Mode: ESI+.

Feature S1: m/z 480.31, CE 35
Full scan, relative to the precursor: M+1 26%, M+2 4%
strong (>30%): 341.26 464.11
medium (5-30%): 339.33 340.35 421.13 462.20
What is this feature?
Ion formula probably C23H47NO7P+. The call may need more than this one scan. Elutes at 5199 s.

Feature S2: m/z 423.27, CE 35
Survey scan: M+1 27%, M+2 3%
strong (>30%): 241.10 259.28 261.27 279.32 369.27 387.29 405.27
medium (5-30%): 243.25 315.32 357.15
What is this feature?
Ion formula probably C24H39O6+. The call may need more than this one scan. Elutes at 5181 s.

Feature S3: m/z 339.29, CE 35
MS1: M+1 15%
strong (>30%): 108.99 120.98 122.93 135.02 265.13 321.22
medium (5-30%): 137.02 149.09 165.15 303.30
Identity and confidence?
Ion formula probably C21H39O3+. The call may need more than this one scan. Elutes at 5182 s.

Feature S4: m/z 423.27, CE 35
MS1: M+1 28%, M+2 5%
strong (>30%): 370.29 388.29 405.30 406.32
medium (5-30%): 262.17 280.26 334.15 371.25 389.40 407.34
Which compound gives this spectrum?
Ion formula probably C24H39O6+. The call may need more than this one scan. Elutes at 5211 s.

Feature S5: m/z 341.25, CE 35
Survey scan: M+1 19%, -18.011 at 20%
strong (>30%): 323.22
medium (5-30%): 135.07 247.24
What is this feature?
Ion formula probably C23H33O2+. The call may need more than this one scan. Elutes at 5205 s.

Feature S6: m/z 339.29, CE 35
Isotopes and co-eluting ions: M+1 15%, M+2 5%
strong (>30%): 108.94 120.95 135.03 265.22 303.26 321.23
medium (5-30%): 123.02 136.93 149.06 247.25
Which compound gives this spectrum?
Ion formula probably C21H39O3+. The call may need more than this one scan. Elutes at 5184 s.

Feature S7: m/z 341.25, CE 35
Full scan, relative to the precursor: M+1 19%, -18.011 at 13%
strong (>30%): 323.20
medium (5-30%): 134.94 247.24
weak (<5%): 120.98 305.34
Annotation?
Ion formula probably C23H33O2+. The call may need more than this one scan. Elutes at 5179 s.

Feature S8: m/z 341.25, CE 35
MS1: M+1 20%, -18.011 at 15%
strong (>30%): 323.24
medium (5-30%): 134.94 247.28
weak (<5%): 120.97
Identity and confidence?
Ion formula probably C23H33O2+. The call may need more than this one scan. Elutes at 5176 s.

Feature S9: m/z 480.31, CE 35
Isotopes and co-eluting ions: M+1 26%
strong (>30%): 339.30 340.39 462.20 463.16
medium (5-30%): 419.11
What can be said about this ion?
Ion formula probably C23H47NO7P+. The call may need more than this one scan. Elutes at 5189 s.

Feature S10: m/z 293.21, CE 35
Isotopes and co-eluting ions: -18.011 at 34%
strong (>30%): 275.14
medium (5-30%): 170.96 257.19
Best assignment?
Ion formula probably C18H29O3+. The call may need more than this one scan. Elutes at 5215 s.

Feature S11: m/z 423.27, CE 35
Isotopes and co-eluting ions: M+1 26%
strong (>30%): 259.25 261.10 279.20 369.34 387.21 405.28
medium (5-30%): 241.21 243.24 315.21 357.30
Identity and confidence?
Ion formula probably C24H39O6+. The call may need more than this one scan. Elutes at 5202 s.

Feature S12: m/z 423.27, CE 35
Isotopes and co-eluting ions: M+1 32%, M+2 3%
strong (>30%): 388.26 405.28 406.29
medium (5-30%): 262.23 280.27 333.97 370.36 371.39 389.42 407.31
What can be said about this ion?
Ion formula probably C24H39O6+. The call may need more than this one scan. Elutes at 5214 s.

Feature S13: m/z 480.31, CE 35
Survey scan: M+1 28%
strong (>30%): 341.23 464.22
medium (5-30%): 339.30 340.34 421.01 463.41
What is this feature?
Ion formula probably C23H47NO7P+. The call may need more than this one scan. Elutes at 5175 s.

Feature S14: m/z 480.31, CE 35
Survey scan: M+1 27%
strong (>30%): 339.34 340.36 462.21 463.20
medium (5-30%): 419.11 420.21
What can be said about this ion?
Ion formula probably C23H47NO7P+. The call may need more than this one scan. Elutes at 5192 s.

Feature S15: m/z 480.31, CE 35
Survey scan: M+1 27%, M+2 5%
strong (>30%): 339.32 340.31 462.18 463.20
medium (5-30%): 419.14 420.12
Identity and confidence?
Ion formula probably C23H47NO7P+. The call may need more than this one scan. Elutes at 5195 s.

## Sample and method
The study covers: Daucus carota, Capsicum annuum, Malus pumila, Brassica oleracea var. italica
Mass spectrometer: LTQ-FT (Thermo Fisher Scientific)
Sample: isolate: KDRI2022_SE62_KP005; tissue: shoot; organism: Brassica rapa var. pekinensis
Dataset: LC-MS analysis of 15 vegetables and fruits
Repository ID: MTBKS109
